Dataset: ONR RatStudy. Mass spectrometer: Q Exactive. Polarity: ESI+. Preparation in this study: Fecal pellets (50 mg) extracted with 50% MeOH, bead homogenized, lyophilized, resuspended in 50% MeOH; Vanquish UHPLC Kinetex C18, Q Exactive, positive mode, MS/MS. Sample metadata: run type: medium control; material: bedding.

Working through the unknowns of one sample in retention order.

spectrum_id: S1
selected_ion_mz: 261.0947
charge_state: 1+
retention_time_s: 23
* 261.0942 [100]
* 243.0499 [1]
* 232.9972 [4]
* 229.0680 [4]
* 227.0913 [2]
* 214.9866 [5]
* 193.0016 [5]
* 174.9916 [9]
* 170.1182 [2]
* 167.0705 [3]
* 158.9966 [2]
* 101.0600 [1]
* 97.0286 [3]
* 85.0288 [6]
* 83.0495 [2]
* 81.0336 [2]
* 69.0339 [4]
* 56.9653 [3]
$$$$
Precursor loses CH4O to 229.0680. Small ions: 85.0288 C4H5O2+, 83.0495 C5H7O+, 69.0339 C4H5O+.

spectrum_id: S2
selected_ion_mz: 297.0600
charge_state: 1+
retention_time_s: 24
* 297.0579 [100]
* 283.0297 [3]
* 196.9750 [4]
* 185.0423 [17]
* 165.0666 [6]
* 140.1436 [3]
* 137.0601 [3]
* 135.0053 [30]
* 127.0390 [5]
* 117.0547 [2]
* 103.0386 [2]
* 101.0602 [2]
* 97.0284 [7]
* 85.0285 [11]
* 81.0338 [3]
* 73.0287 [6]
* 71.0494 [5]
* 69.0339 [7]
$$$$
Small ions: 117.0547 C5H9O3+, 103.0386 C4H7O3+, 101.0602 C5H9O2+, 85.0285 C4H5O2+, 73.0287 C3H5O2+, 71.0494 C4H7O+, 69.0339 C4H5O+. Tentative formulas, best first: C10H13F3N2O3P+ 0.08.

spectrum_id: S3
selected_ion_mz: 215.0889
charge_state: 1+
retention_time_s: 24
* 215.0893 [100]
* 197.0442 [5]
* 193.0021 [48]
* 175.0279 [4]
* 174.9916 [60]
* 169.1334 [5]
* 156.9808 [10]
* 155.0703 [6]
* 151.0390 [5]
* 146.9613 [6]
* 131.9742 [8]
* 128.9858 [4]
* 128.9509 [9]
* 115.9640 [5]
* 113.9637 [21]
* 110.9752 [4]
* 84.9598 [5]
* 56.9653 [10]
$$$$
Best ion formula, uncertain: C8H16NaO5+. This spectrum alone may not be enough to confirm it.
